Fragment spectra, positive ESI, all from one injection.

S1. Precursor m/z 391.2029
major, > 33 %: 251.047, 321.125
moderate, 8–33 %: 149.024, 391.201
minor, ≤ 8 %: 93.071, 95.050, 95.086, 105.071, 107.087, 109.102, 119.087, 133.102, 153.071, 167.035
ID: C22H32O4P+; most likely C22H31O4P as [M+H]+. No structure assigned. Likely class: Organic phosphoric acids and derivatives. It comes off at 10.6 min.
Chance of each structure for C22H31O4P [M+H]+: bis[4-(2-methylbutan-2-yl)phenyl] hydrogen phosphate, CCC(C)(C)c1ccc(OP(=O)(O)Oc2ccc(C(C)(C)CC)cc2)cc1 (11%); none of these (89%)
Peak assignments: m/z 251.047 C12H12O4P+; m/z 321.125 C17H22O4P+ (loss of C5H10); m/z 391.201 C22H32O4P+ (precursor)

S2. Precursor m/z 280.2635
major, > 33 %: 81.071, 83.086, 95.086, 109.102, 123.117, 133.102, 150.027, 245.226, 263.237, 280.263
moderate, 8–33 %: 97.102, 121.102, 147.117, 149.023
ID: Probably FA 18:2 amide, C18H33NO, as [M+H]+. It comes off at 10.8 min.
Peak assignments: m/z 81.071 C6H9+; m/z 83.086 C6H11+; m/z 95.086 C7H11+; m/z 97.102 C7H13+; m/z 109.102 C8H13+; m/z 121.102 C9H13+; m/z 123.117 C9H15+; m/z 147.117 C11H15+; m/z 245.226 C18H29+ (loss of H2O + NH3); m/z 263.237 C18H31O+ (loss of NH3); m/z 280.263 C18H34NO+ (precursor)

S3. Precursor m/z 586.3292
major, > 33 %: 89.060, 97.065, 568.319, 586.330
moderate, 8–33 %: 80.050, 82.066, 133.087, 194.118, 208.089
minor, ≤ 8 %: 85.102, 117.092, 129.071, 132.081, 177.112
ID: Neutral losses: H2O to 568.319. Fragments with one fitting formula: 132.081 C9H10N+, 129.071 C10H9+, 117.092 C6H13O2+, 97.065 C6H9O+, 89.060 C4H9O2+, 82.066 C5H8N+. It comes off at 10.6 min.

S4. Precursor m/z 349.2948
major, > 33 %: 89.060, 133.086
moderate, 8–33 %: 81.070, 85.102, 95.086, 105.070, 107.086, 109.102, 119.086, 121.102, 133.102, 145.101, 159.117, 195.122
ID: C19H41O5+; most likely C19H40O5 as [M+H]+. No structure assigned. Likely class: Organooxygen compounds. A better scan would help confirm this. It comes off at 10.7 min.
Chance of each structure for C19H40O5 [M+H]+: 2-[2-[2-(2-undecoxyethoxy)ethoxy]ethoxy]ethanol, CCCCCCCCCCCOCCOCCOCCOCCO (24%); none of these (76%)
Peak assignments: m/z 81.070 C6H9+; m/z 85.102 C6H13+; m/z 95.086 C7H11+; m/z 105.070 C8H9+; m/z 107.086 C8H11+; m/z 109.102 C8H13+; m/z 119.086 C9H11+; m/z 121.102 C9H13+

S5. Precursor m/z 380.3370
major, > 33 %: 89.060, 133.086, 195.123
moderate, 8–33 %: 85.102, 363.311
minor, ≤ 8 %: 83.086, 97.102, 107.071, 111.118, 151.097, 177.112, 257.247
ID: [M+NH4]+ of C20H42O5; probably 3,6,9,12-Tetraoxatetracosan-1-ol, CCCCCCCCCCCCOCCOCCOCCOCCO or a near isomer. Likely class: Organooxygen compounds. It comes off at 10.9 min.
Chance of each structure for C20H42O5 [M+NH4]+: 3,6,9,12-Tetraoxatetracosan-1-ol, CCCCCCCCCCCCOCCOCCOCCOCCO (83%); 2-[2-[2-[2-(3-methylundecoxy)ethoxy]ethoxy]ethoxy]ethanol, CCCCCCCCC(C)CCOCCOCCOCCOCCO (6%); none of these (11%)
Peak assignments: m/z 85.102 C6H13+; m/z 107.071 C4H11O3+; m/z 151.097 C6H15O4+; m/z 195.123 C8H19O5+; m/z 363.311 C20H43O5+ (loss of NH3)

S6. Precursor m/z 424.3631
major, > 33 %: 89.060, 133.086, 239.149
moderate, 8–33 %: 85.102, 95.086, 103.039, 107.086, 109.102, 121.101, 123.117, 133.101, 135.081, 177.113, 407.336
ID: [M+NH4]+ of C22H46O6; probably Laureth-5, CCCCCCCCCCCCOCCOCCOCCOCCOCCO or a near isomer. It comes off at 10.6 min.
Chance of each structure for C22H46O6 [M+NH4]+: Laureth-5, CCCCCCCCCCCCOCCOCCOCCOCCOCCO (75%); CCCCCCCC(C)CCCOCCOCCOCCOCCOCCO (4%); none of these (21%)
Peak assignments: m/z 85.102 C6H13+; m/z 95.086 C7H11+; m/z 103.039 C4H7O3+; m/z 107.086 C8H11+; m/z 109.102 C8H13+; m/z 121.101 C9H13+; m/z 123.117 C9H15+; m/z 135.081 C9H11O+; m/z 239.149 C10H23O6+

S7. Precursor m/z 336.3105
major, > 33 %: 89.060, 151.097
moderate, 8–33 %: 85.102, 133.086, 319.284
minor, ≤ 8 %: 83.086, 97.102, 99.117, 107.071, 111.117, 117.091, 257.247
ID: [M+NH4]+ of C18H38O4; probably Triethylene Glycol Monododecyl Ether, CCCCCCCCCCCCOCCOCCOCCO or a near isomer. Likely class: Organooxygen compounds. It comes off at 10.9 min.
Chance of each structure for C18H38O4 [M+NH4]+: Triethylene Glycol Monododecyl Ether, CCCCCCCCCCCCOCCOCCOCCO (72%); 2-[2-[2-(10-methylundecoxy)ethoxy]ethoxy]ethanol, CC(C)CCCCCCCCCOCCOCCOCCO (6%); 2-[2-[2-(3-methylundecoxy)ethoxy]ethoxy]ethanol, CCCCCCCCC(C)CCOCCOCCOCCO (5%); 2-[2-[2-(9-methylundecoxy)ethoxy]ethoxy]ethanol, CCC(C)CCCCCCCCOCCOCCOCCO (4%); 2-[2-[2-(5-methylundecoxy)ethoxy]ethoxy]ethanol, CCCCCCC(C)CCCCOCCOCCOCCO (3%); none of these (10%)
Peak assignments: m/z 85.102 C6H13+; m/z 107.071 C4H11O3+; m/z 151.097 C6H15O4+; m/z 319.284 C18H39O4+ (loss of NH3)

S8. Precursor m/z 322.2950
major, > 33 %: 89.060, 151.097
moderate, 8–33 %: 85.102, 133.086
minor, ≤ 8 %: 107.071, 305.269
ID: Tentatively 2-[2-(2-undecoxyethoxy)ethoxy]ethanol, CCCCCCCCCCCOCCOCCOCCO or a related isomer (C17H36O4, [M+NH4]+). Likely class: Organooxygen compounds. It comes off at 10.6 min.
Chance of each structure for C17H36O4 [M+NH4]+: 2-[2-(2-undecoxyethoxy)ethoxy]ethanol, CCCCCCCCCCCOCCOCCOCCO (69%); 2-[2-[2-(9-methyldecoxy)ethoxy]ethoxy]ethanol, CC(C)CCCCCCCCOCCOCCOCCO (7%); none of these (24%)
Peak assignments: m/z 85.102 C6H13+; m/z 107.071 C4H11O3+; m/z 151.097 C6H15O4+; m/z 305.269 C17H37O4+ (loss of NH3)

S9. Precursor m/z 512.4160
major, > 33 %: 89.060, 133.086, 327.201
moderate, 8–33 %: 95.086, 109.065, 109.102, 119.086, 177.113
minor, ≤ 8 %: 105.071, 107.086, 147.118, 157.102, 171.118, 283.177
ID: Ion formula probably C26H58NO8+. A better scan would help confirm this. It comes off at 10.6 min.
Chance of each structure for C26H54O8 [M+NH4]+: Dodecylheptaglycol, CCCCCCCCCCCCOCCOCCOCCOCCOCCOCCOCCO (24%); none of these (76%)
Peak assignments: m/z 89.060 C4H9O2+; m/z 95.086 C7H11+; m/z 105.071 C8H9+; m/z 107.086 C8H11+; m/z 109.065 C7H9O+; m/z 109.102 C8H13+; m/z 119.086 C9H11+; m/z 147.118 C11H15+; m/z 171.118 C13H15+; m/z 177.113 C8H17O4+; m/z 327.201 C14H31O8+

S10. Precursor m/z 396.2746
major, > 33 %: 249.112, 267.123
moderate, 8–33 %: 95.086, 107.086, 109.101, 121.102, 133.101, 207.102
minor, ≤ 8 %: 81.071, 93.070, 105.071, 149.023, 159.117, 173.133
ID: C22H38NO5+; most likely C22H34O5 as [M+NH4]+. No structure assigned. Much of the strong signal is not assigned to this ion. It comes off at 10.7 min.

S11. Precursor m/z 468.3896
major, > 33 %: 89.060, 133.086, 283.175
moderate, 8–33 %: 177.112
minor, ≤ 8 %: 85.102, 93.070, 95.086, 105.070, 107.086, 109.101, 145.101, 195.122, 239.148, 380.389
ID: C24H54NO7+; most likely C24H50O7 as [M+NH4]+. No structure assigned. Likely class: Organooxygen compounds. It comes off at 10.6 min.
Chance of each structure for C24H50O7 [M+NH4]+: Hexaethylene glycol monododecyl ether, CCCCCCCCCCCCOCCOCCOCCOCCOCCOCCO (38%); CCCCCCCCCCC(C)OCCOCCOCCOCCOCCOCCO (in silico) (5%); none of these (57%)
Peak assignments: m/z 85.102 C6H13+; m/z 93.070 C7H9+; m/z 95.086 C7H11+; m/z 105.070 C8H9+; m/z 107.086 C8H11+; m/z 109.101 C8H13+; m/z 283.175 C12H27O7+

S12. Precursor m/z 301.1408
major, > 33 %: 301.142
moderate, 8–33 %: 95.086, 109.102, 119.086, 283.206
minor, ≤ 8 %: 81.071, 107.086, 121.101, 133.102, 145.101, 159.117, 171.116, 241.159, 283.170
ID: C16H22NaO4+; most likely C16H22O4 as [M+Na]+. No structure assigned. It comes off at 10.6 min.
Peak assignments: m/z 81.071 C6H9+; m/z 95.086 C7H11+; m/z 107.086 C8H11+; m/z 109.102 C8H13+; m/z 119.086 C9H11+; m/z 121.101 C9H13+; m/z 301.142 C16H22NaO4+ (precursor)

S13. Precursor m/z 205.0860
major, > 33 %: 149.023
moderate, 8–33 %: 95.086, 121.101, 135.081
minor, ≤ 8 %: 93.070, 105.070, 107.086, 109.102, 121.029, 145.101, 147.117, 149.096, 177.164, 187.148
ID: [M+H-H2O]+ of C12H14O4; best candidate, uncertain: Monobutyl phthalate, CCCCOC(=O)c1ccccc1C(=O)O. Likely class: Benzene and substituted derivatives. It comes off at 10.6 min.
Chance of each structure for C12H14O4 [M+H-H2O]+: Monobutyl phthalate, CCCCOC(=O)c1ccccc1C(=O)O (54%); none of these (46%)
Peak assignments: m/z 107.086 C8H11+ (loss of C4H2O3); m/z 121.101 C9H13+ (loss of C3O3); m/z 135.081 C9H11O+ (loss of C3H2O2); m/z 149.023 C8H5O3+ (loss of C4H8); m/z 149.096 C10H13O+ (loss of C2O2)

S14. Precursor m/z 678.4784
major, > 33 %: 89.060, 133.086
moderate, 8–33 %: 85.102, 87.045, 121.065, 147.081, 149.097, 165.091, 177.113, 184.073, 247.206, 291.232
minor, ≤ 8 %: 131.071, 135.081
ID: Tentatively CCCCCCCCCc1ccc(OCCOCCOCCOCCOCCOCCOCCOCCOCCOCCO)cc1 or a related isomer (C35H64O11, [M+NH4]+). It comes off at 10.6 min.
Chance of each structure for C35H64O11 [M+NH4]+: CCCCCCCCCc1ccc(OCCOCCOCCOCCOCCOCCOCCOCCOCCOCCO)cc1 (17%); CCCCCCC(C)(C)c1ccc(OCCOCCOCCOCCOCCOCCOCCOCCOCCOCCO)cc1 (14%); CC(C)CC(C)CC(C)c1ccc(OCCOCCOCCOCCOCCOCCOCCOCCOCCOCCO)cc1 (6%); none of these (63%)
Peak assignments: m/z 85.102 C6H13+; m/z 87.045 C4H7O2+; m/z 89.060 C4H9O2+; m/z 121.065 C8H9O+; m/z 131.071 C6H11O3+; m/z 135.081 C9H11O+; m/z 147.081 C10H11O+; m/z 149.097 C10H13O+; m/z 165.091 C10H13O2+; m/z 177.113 C8H17O4+; m/z 184.073 C9H12O4+•; m/z 247.206 C17H27O+; m/z 291.232 C19H31O2+

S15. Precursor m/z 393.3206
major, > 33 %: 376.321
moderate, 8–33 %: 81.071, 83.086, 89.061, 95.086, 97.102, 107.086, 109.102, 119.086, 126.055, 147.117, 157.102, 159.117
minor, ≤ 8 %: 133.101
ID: Ion formula C21H45O6+; adduct and structure open. A better scan would help confirm this. It comes off at 10.7 min.

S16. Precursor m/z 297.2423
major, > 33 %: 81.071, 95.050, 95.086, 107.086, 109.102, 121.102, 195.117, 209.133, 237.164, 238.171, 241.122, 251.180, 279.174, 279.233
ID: Ion formula C18H33O3+; adduct and structure open. It comes off at 10.5 min.
Peak assignments: m/z 81.071 C6H9+; m/z 95.050 C6H7O+; m/z 95.086 C7H11+; m/z 107.086 C8H11+; m/z 109.102 C8H13+; m/z 121.102 C9H13+; m/z 279.233 C18H31O2+ (loss of H2O)

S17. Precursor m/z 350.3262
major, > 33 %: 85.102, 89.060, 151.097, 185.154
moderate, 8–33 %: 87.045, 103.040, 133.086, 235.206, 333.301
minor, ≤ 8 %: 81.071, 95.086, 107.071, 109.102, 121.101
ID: Tentatively 2-[2-(2-tridecoxyethoxy)ethoxy]ethanol, CCCCCCCCCCCCCOCCOCCOCCO or a related isomer (C19H40O4, [M+NH4]+). It comes off at 10.8 min.
Chance of each structure for C19H40O4 [M+NH4]+: 2-[2-(2-tridecoxyethoxy)ethoxy]ethanol, CCCCCCCCCCCCCOCCOCCOCCO (54%); none of these (46%)
Peak assignments: m/z 81.071 C6H9+; m/z 85.102 C6H13+; m/z 87.045 C4H7O2+; m/z 95.086 C7H11+; m/z 103.040 C4H7O3+; m/z 107.071 C4H11O3+; m/z 109.102 C8H13+; m/z 121.101 C9H13+; m/z 151.097 C6H15O4+; m/z 185.154 C11H21O2+; m/z 333.301 C19H41O4+ (loss of NH3)

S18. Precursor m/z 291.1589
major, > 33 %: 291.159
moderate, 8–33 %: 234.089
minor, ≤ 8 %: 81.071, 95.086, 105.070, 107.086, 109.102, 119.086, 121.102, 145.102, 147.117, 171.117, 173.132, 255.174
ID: C17H23O4+; most likely C17H22O4 as [M+H]+. No structure assigned. It comes off at 10.5 min.
Peak assignments: m/z 81.071 C6H9+; m/z 95.086 C7H11+; m/z 105.070 C8H9+; m/z 107.086 C8H11+; m/z 109.102 C8H13+; m/z 119.086 C9H11+; m/z 121.102 C9H13+; m/z 147.117 C11H15+; m/z 171.117 C13H15+; m/z 173.132 C13H17+; m/z 234.089 C13H14O4+•; m/z 291.159 C17H23O4+ (precursor)

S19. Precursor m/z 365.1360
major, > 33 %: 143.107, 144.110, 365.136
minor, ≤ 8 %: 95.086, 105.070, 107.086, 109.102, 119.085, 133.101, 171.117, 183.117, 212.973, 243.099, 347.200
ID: C20H22NaO5+; most likely C20H22O5 as [M+Na]+. No structure assigned. It comes off at 10.4 min.
Peak assignments: m/z 143.107 C8H15O2+; m/z 243.099 C13H16NaO3+; m/z 365.136 C20H22NaO5+ (precursor)

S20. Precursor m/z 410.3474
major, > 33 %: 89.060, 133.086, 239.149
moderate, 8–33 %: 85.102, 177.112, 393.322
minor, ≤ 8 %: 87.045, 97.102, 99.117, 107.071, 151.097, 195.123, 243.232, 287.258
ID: Tentatively 2-[2-[2-[2-(2-undecoxyethoxy)ethoxy]ethoxy]ethoxy]ethanol, CCCCCCCCCCCOCCOCCOCCOCCOCCO or a related isomer (C21H44O6, [M+NH4]+). Likely class: Organooxygen compounds. It comes off at 10.6 min.
Chance of each structure for C21H44O6 [M+NH4]+: 2-[2-[2-[2-(2-undecoxyethoxy)ethoxy]ethoxy]ethoxy]ethanol, CCCCCCCCCCCOCCOCCOCCOCCOCCO (66%); CC(C)CCCCCCCCOCCOCCOCCOCCOCCO (5%); none of these (29%)
Peak assignments: m/z 85.102 C6H13+; m/z 151.097 C6H15O4+; m/z 195.123 C8H19O5+; m/z 239.149 C10H23O6+; m/z 393.322 C21H45O6+ (loss of NH3)

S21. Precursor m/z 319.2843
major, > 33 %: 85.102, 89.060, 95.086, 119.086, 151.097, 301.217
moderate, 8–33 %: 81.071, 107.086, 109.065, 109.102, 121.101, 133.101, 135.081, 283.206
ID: Ion formula probably C18H39O4+. It comes off at 10.7 min.
Peak assignments: m/z 81.071 C6H9+; m/z 85.102 C6H13+; m/z 95.086 C7H11+; m/z 107.086 C8H11+; m/z 109.065 C7H9O+; m/z 109.102 C8H13+; m/z 119.086 C9H11+; m/z 121.101 C9H13+; m/z 151.097 C6H15O4+

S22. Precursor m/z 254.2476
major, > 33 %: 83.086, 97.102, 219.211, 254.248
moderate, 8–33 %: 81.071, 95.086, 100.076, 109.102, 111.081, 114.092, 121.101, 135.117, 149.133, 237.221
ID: C16H32NO+; most likely C16H31NO as [M+H]+. No structure assigned. Likely class: Fatty Acyls. It comes off at 10.8 min.
Peak assignments: m/z 81.071 C6H9+; m/z 83.086 C6H11+; m/z 95.086 C7H11+; m/z 97.102 C7H13+; m/z 100.076 C5H10NO+; m/z 109.102 C8H13+; m/z 111.081 C7H11O+; m/z 114.092 C6H12NO+; m/z 121.101 C9H13+; m/z 135.117 C10H15+; m/z 219.211 C16H27+ (loss of H2O + NH3); m/z 237.221 C16H29O+ (loss of NH3); m/z 254.248 C16H32NO+ (precursor)

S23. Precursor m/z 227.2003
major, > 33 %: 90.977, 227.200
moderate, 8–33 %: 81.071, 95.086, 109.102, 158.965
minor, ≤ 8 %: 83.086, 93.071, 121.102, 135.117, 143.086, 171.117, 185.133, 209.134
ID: Ion formula probably C14H27O2+. It comes off at 10.6 min.

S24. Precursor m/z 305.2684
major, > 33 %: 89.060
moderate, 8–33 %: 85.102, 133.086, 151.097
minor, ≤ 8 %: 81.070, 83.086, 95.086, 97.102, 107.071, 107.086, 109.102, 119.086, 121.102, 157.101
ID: [M+H]+ of C17H36O4; probably 2-[2-(2-undecoxyethoxy)ethoxy]ethanol, CCCCCCCCCCCOCCOCCOCCO or a near isomer. Likely class: Organooxygen compounds. It comes off at 10.6 min.
Chance of each structure for C17H36O4 [M+H]+: 2-[2-(2-undecoxyethoxy)ethoxy]ethanol, CCCCCCCCCCCOCCOCCOCCO (71%); 2-[2-[2-(8-methyldecoxy)ethoxy]ethoxy]ethanol, CCC(C)CCCCCCCOCCOCCOCCO (3%); none of these (26%)
Peak assignments: m/z 85.102 C6H13+; m/z 107.071 C4H11O3+; m/z 151.097 C6H15O4+

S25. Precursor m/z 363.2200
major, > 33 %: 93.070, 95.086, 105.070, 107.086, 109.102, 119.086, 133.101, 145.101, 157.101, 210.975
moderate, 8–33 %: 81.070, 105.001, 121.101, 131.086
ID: Fragments with one fitting formula: 131.086 C10H11+, 121.101 C9H13+, 119.086 C9H11+, 109.102 C8H13+, 107.086 C8H11+, 105.070 C8H9+, 95.086 C7H11+, 93.070 C7H9+, 81.070 C6H9+. It comes off at 10.5 min.

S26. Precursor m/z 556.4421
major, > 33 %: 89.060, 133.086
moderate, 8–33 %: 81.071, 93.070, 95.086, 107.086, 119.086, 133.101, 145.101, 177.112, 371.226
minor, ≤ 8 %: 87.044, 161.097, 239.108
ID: C28H62NO9+; most likely C28H58O9 as [M+NH4]+. No structure assigned. It comes off at 10.6 min.
Chance of each structure for C28H58O9 [M+NH4]+: Octaethylene glycol monododecyl ether, CCCCCCCCCCCCOCCOCCOCCOCCOCCOCCOCCOCCO (11%); none of these (89%)
Peak assignments: m/z 81.071 C6H9+; m/z 87.044 C4H7O2+; m/z 89.060 C4H9O2+; m/z 93.070 C7H9+; m/z 95.086 C7H11+; m/z 107.086 C8H11+; m/z 119.086 C9H11+; m/z 177.112 C8H17O4+

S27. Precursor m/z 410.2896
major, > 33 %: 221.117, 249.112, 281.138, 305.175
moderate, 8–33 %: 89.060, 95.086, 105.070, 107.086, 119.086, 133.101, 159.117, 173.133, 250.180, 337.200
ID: Ion formula probably C23H40NO5+. It comes off at 10.8 min.

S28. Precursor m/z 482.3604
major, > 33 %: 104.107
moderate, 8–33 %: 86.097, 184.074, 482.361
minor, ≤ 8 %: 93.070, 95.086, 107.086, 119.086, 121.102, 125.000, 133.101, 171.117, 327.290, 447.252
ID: Probably LPC O-16:0, C24H52NO6P, as [M+H]+. It comes off at 10.4 min.
Peak assignments: m/z 86.097 C5H12N+; m/z 104.107 C5H14NO+; m/z 125.000 C2H6O4P+; m/z 184.074 C5H15NO4P+; m/z 482.361 C24H53NO6P+ (precursor)

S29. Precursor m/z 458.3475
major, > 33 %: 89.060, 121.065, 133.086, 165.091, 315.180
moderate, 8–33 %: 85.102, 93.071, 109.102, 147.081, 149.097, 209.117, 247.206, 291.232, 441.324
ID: Tentatively CCCCCCCCCc1ccc(OCCOCCOCCOCCOCCO)cc1 or a related isomer (C25H44O6, [M+NH4]+). Likely class: Benzene and substituted derivatives. It comes off at 10.7 min.
Chance of each structure for C25H44O6 [M+NH4]+: CCCCCCC(C)(C)c1ccc(OCCOCCOCCOCCOCCO)cc1 (28%); CCCCCCCCCc1ccc(OCCOCCOCCOCCOCCO)cc1 (14%); none of these (58%)
Peak assignments: m/z 85.102 C6H13+; m/z 93.071 C7H9+; m/z 109.102 C8H13+; m/z 121.065 C8H9O+; m/z 147.081 C10H11O+; m/z 149.097 C10H13O+; m/z 165.091 C10H13O2+; m/z 209.117 C12H17O3+; m/z 247.206 C17H27O+; m/z 315.180 C16H27O6+

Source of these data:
Source given for the study: environmental samples
Acquired on: Q Exactive
Preparation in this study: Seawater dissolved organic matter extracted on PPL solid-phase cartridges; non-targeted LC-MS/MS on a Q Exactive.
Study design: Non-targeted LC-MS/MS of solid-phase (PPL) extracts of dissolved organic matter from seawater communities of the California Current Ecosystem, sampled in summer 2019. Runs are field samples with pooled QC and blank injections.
Extract: PPL solid-phase extraction
Material: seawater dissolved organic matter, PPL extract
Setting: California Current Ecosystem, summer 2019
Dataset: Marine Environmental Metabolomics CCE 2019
